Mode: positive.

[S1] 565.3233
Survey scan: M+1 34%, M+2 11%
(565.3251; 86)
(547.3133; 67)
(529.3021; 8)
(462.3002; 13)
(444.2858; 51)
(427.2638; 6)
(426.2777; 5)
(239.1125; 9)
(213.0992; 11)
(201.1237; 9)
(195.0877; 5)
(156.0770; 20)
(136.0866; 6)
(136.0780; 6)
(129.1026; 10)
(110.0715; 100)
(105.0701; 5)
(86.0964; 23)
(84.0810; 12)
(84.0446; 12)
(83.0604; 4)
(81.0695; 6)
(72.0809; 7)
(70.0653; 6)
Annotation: Ion formula probably C28H45N4O8+. (p = 0.63). It comes off at 7.5 min. Energy setting: 32.
Fragment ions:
m/z 70.0653 C4H8N+
m/z 72.0809 C4H10N+
m/z 81.0695 C6H9+
m/z 83.0604 C4H7N2+
m/z 84.0446 C4H6NO+
m/z 84.0810 C5H10N+
m/z 86.0964 C5H12N+
m/z 105.0701 C8H9+
m/z 110.0715 C5H8N3+
m/z 129.1026 C6H13N2O+
m/z 136.0866 C7H10N3+
m/z 156.0770 C6H10N3O2+
m/z 195.0877 C8H11N4O2+
m/z 201.1237 C9H17N2O3+
m/z 213.0992 C8H13N4O3+
m/z 239.1125 C9H19O7+
m/z 444.2858 C25H38N3O4+ (loss of C3H7NO4)
m/z 529.3021 C28H41N4O6+ (loss of 2 H2O)
m/z 547.3133 C28H43N4O7+ (loss of H2O)
m/z 565.3251 C28H45N4O8+ precursor

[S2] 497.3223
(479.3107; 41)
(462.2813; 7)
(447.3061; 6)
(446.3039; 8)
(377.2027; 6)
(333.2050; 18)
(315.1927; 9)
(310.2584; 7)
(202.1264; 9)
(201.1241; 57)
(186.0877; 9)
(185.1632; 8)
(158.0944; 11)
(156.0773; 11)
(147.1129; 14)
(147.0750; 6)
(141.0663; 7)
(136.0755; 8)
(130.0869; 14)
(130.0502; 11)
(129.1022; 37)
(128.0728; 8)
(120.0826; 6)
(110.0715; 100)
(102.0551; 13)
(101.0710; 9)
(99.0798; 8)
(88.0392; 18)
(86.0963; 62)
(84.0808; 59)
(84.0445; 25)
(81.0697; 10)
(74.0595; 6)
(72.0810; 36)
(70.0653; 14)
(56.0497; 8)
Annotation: Ion formula probably C26H45N2O7+. This scan alone may not settle the call. (p = 0.81) The spectrum may be mixed. It comes off at 7.5 min. Energy setting: 32.
Fragment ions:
m/z 56.0497 C3H6N+
m/z 70.0653 C4H8N+
m/z 72.0810 C4H10N+
m/z 74.0595 C3H8NO+
m/z 81.0697 C6H9+
m/z 84.0445 C4H6NO+
m/z 84.0808 C5H10N+
m/z 86.0963 C5H12N+
m/z 88.0392 C3H6NO2+
m/z 99.0798 C6H11O+
m/z 101.0710 C4H9N2O+
m/z 102.0551 C4H8NO2+
m/z 129.1022 C6H13N2O+
m/z 130.0502 C5H8NO3+
m/z 130.0869 C6H12NO2+
m/z 136.0755 C8H10NO+
m/z 141.0663 C6H9N2O2+
m/z 147.1129 C6H15N2O2+
m/z 201.1241 C9H17N2O3+
m/z 315.1927 C15H27N2O5+ (loss of C11H18O2)
m/z 447.3061 C22H43N2O7+ (loss of C4H2)
m/z 479.3107 C26H43N2O6+ (loss of H2O)

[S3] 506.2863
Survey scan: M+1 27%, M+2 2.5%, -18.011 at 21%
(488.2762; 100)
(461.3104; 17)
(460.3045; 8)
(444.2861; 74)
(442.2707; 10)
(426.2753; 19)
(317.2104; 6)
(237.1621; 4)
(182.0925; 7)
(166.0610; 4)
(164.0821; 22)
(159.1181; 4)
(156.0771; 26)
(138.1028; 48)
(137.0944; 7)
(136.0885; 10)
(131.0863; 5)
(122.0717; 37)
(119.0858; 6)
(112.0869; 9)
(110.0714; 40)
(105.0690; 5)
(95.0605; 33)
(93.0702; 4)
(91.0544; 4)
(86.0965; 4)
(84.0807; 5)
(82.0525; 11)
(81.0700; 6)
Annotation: Ion C26H40N3O7+, likely [M+H]+ of C26H39N3O7; structure open. (p = 0.77). It comes off at 7.5 min. Energy setting: 32.
Fragment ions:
m/z 81.0700 C6H9+
m/z 84.0807 C5H10N+
m/z 86.0965 C5H12N+
m/z 91.0544 C7H7+
m/z 93.0702 C7H9+
m/z 95.0605 C5H7N2+
m/z 105.0690 C8H9+
m/z 110.0714 C5H8N3+
m/z 112.0869 C5H10N3+
m/z 119.0858 C9H11+
m/z 122.0717 C6H8N3+
m/z 131.0863 C10H11+
m/z 138.1028 C7H12N3+
m/z 156.0771 C6H10N3O2+
m/z 164.0821 C8H10N3O+
m/z 166.0610 C7H8N3O2+
m/z 182.0925 C8H12N3O2+
m/z 426.2753 C25H36N3O3+ (loss of CH4O4)
m/z 442.2707 C25H36N3O4+ (loss of CH2O2 + H2O)
m/z 444.2861 C25H38N3O4+ (loss of CH2O3)
m/z 488.2762 C26H38N3O6+ (loss of H2O)

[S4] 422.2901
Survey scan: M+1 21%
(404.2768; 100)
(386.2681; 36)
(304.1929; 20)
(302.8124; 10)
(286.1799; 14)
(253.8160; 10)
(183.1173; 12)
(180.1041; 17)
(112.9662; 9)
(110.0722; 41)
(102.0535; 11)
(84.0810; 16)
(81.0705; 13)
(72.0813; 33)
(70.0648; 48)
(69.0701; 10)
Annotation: Mass differences fit 2 H2O to 386.2681. Fragments with one fitting formula: 84.0810 C5H10N+, 81.0705 C6H9+, 72.0813 C4H10N+, 70.0648 C4H8N+, 69.0701 C5H9+. Often a marker: 84.0810 (lysine or pipecolate immonium), 70.0648 (proline immonium); isomers are possible. It comes off at 7.5 min. Energy setting: 32.

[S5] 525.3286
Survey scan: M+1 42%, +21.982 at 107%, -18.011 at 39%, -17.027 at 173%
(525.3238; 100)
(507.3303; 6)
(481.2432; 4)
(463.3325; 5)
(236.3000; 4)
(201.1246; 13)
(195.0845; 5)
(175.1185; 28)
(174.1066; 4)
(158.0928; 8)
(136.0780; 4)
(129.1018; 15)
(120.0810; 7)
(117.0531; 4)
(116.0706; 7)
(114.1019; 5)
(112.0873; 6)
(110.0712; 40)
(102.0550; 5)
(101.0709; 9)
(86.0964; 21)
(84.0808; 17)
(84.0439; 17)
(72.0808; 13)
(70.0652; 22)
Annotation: Fragments with one fitting formula: 158.0928 C6H12N3O2+, 120.0810 C8H10N+, 116.0706 C5H10NO2+, 112.0873 C5H10N3+, 110.0712 C5H8N3+, 102.0550 C4H8NO2+, 101.0709 C4H9N2O+, 86.0964 C5H12N+, 84.0808 C5H10N+, 84.0439 C4H6NO+, 72.0808 C4H10N+, 70.0652 C4H8N+. Often a marker: 120.0810 (phenylalanine immonium), 110.0712 (histidine immonium), 86.0964 (leucine or isoleucine immonium); isomers are possible. Candidate ion formulas, none certain: C26H45N4O7+, score 0.26. It comes off at 7.5 min. Energy setting: 32.

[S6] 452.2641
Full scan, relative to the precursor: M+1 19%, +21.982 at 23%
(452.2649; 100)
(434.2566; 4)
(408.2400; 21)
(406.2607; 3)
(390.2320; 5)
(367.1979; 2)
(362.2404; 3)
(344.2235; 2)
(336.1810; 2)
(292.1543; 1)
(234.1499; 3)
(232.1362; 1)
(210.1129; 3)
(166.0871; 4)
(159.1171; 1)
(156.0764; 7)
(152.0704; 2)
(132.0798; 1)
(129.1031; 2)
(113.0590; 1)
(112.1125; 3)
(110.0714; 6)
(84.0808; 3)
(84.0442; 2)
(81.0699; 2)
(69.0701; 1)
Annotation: Ion formula probably C24H38NO7+. This scan alone may not settle the call. (p = 0.79). It comes off at 7.6 min. Energy setting: 32.
Fragment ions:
m/z 69.0701 C5H9+
m/z 81.0699 C6H9+
m/z 84.0442 C4H6NO+
m/z 84.0808 C5H10N+
m/z 112.1125 C7H14N+
m/z 113.0590 C6H9O2+
m/z 152.0704 C8H10NO2+
m/z 159.1171 C12H15+
m/z 166.0871 C9H12NO2+
m/z 210.1129 C11H16NO3+
m/z 234.1499 C14H20NO2+
m/z 292.1543 C16H22NO4+ (loss of C8H16O3)
m/z 336.1810 C18H26NO5+ (loss of C6H12O2)
m/z 344.2235 C21H30NO3+ (loss of C3H8O4)
m/z 406.2607 C23H36NO5+ (loss of CH2O2)
m/z 408.2400 C22H34NO6+ (loss of C2H4O)
m/z 452.2649 C24H38NO7+ precursor

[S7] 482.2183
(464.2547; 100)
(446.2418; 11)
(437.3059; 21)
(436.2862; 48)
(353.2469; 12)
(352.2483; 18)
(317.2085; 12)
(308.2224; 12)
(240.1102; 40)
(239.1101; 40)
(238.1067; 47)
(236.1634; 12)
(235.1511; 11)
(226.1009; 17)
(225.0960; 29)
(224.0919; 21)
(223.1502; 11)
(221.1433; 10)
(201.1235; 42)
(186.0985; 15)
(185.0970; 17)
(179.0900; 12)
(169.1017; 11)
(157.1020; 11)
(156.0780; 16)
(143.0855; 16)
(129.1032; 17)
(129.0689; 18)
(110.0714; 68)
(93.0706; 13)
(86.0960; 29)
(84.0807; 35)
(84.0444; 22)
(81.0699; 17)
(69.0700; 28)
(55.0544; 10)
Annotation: Fragments with one fitting formula: 169.1017 C13H13+, 143.0855 C11H11+, 110.0714 C5H8N3+, 86.0960 C5H12N+, 84.0807 C5H10N+, 84.0444 C4H6NO+, 81.0699 C6H9+, 69.0700 C5H9+, 55.0544 C4H7+. Often a marker: 110.0714 (histidine immonium), 86.0960 (leucine or isoleucine immonium), 84.0807 (lysine or pipecolate immonium); isomers are possible. The spectrum may be mixed. It comes off at 7.6 min. Energy setting: 32.

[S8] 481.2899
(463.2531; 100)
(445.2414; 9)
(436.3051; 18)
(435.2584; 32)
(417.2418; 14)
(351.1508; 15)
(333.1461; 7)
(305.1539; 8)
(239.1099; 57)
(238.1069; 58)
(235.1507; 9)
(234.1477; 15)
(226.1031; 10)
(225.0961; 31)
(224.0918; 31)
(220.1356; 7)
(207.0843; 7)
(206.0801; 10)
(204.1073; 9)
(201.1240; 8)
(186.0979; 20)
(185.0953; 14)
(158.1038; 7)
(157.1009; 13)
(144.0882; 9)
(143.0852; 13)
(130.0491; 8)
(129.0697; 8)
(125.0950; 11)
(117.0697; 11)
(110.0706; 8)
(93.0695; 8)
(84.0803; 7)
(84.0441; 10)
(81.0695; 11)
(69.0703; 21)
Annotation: Ion formula probably C25H41N2O7+. This scan alone may not settle the call. The spectrum may be mixed. It comes off at 7.6 min. Energy setting: 32.

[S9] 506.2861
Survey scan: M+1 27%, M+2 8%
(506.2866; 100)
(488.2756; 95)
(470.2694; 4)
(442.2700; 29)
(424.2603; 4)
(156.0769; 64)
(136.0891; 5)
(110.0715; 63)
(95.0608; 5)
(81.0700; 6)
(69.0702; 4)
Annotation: Ion C26H40N3O7+, likely [M+H]+ of C26H39N3O7; structure open. (p = 0.80). It comes off at 7.6 min. Energy setting: 32.
Fragment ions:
m/z 69.0702 C5H9+
m/z 81.0700 C6H9+
m/z 95.0608 C5H7N2+
m/z 110.0715 C5H8N3+
m/z 156.0769 C6H10N3O2+
m/z 424.2603 C25H34N3O3+ (loss of CH6O4)
m/z 442.2700 C25H36N3O4+ (loss of CH2O2 + H2O)
m/z 488.2756 C26H38N3O6+ (loss of H2O)
m/z 506.2866 C26H40N3O7+ precursor

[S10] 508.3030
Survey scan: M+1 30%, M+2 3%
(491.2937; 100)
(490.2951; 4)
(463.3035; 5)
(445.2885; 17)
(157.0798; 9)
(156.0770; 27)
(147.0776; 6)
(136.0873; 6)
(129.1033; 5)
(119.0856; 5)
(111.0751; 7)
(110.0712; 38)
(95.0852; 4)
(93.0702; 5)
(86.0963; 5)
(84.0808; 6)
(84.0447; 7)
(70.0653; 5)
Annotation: The ion is C26H42N3O7+. This scan alone may not settle the call. Much of the strong signal is not assigned to this ion. It comes off at 7.6 min. Energy setting: 32.

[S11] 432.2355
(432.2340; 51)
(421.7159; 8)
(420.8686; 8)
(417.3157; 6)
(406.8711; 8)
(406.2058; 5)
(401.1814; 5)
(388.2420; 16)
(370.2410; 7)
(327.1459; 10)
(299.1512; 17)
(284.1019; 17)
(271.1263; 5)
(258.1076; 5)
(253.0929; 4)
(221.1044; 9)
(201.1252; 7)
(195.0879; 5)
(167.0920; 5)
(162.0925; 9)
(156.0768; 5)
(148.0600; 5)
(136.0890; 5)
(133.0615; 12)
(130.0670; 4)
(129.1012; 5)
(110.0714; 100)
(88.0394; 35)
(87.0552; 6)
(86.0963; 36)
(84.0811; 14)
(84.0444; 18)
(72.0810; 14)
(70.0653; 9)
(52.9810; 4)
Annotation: Ion formula probably C22H35NNaO6+. This ion alone may not settle the call. The spectrum may be mixed. It comes off at 7.6 min. Energy setting: 32.

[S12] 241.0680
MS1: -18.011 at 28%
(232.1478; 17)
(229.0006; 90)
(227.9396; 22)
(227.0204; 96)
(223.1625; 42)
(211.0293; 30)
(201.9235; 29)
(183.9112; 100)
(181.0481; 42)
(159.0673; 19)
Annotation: The ion is C9H14NaO6+. Much of the strong signal is not assigned to this ion. It comes off at 7.6 min. Energy setting: 32.

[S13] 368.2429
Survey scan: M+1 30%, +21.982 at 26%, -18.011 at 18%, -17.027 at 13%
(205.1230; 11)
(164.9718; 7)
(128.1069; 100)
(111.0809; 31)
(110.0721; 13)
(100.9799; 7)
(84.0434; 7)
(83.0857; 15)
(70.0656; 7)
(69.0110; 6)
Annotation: Ion formula probably C20H34NO5+. (p = 0.58). It comes off at 7.6 min. Energy setting: 32.
Fragment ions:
m/z 70.0656 C4H8N+
m/z 83.0857 C6H11+
m/z 111.0809 C7H11O+
m/z 128.1069 C7H14NO+
m/z 205.1230 C13H17O2+ (loss of C7H17NO3)

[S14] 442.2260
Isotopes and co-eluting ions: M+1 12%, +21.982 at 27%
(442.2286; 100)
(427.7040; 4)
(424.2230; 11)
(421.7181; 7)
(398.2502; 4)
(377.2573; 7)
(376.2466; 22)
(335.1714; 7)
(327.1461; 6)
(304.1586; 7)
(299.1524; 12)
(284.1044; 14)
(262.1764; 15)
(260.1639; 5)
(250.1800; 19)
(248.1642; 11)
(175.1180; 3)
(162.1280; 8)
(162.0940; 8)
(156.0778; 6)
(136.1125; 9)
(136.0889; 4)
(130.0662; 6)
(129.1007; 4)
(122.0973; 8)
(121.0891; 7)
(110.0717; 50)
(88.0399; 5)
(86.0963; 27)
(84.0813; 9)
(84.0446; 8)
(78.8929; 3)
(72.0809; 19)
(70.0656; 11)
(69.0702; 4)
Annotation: Fragments with one fitting formula: 162.1280 C11H16N+, 136.1125 C9H14N+, 110.0717 C5H8N3+, 88.0399 C3H6NO2+, 86.0963 C5H12N+, 84.0813 C5H10N+, 84.0446 C4H6NO+, 72.0809 C4H10N+, 70.0656 C4H8N+, 69.0702 C5H9+. Often a marker: 110.0717 (histidine immonium), 86.0963 (leucine or isoleucine immonium), 84.0813 (lysine or pipecolate immonium); isomers are possible. It comes off at 7.6 min. Energy setting: 32.

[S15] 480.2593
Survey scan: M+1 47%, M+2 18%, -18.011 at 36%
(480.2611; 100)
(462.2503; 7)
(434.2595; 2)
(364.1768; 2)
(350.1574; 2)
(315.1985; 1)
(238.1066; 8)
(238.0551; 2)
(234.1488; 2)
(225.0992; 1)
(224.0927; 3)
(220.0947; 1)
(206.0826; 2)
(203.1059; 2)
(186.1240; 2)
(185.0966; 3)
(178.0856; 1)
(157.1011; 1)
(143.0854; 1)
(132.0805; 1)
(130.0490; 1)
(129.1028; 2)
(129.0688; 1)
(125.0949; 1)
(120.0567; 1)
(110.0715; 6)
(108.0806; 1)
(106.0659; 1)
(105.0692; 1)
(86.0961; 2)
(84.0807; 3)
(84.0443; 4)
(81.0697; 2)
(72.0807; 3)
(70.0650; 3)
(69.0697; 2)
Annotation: The ion is C25H38NO8+. This scan alone may not settle the call. (p = 0.93). It comes off at 7.6 min. Energy setting: 32.
Fragment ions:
m/z 69.0697 C5H9+
m/z 70.0650 C4H8N+
m/z 72.0807 C4H10N+
m/z 81.0697 C6H9+
m/z 84.0443 C4H6NO+
m/z 84.0807 C5H10N+
m/z 86.0961 C5H12N+
m/z 105.0692 C8H9+
m/z 106.0659 C7H8N+
m/z 108.0806 C7H10N+
m/z 120.0567 C8H8O+•
m/z 132.0805 C9H10N+
m/z 143.0854 C11H11+
m/z 157.1011 C12H13+
m/z 178.0856 C10H12NO2+
m/z 185.0966 C13H13O+
m/z 203.1059 C13H15O2+
m/z 224.0927 C11H14NO4+
m/z 225.0992 C11H15NO4+•
m/z 234.1488 C14H20NO2+
m/z 238.0551 C7H12NO8+
m/z 238.1066 C12H16NO4+
m/z 315.1985 C23H25N+•
m/z 364.1768 C19H26NO6+ (loss of C6H12O2)
m/z 462.2503 C25H36NO7+ (loss of H2O)
m/z 480.2611 C25H38NO8+ precursor

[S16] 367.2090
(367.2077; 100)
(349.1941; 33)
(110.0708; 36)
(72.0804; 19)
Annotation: The ion is C18H32NaO6+. This scan alone may not settle the call. It comes off at 7.6 min. Energy setting: 32.

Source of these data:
Species: Homo sapiens
Acquired on: Thermo Q Exactive HF-X Orbitrap
Preparation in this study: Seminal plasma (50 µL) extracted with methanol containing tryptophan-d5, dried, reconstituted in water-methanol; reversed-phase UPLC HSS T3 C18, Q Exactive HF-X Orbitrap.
Birth outcome: Not-live birth
Material: seminal plasma
Clinical group: low semen quality
This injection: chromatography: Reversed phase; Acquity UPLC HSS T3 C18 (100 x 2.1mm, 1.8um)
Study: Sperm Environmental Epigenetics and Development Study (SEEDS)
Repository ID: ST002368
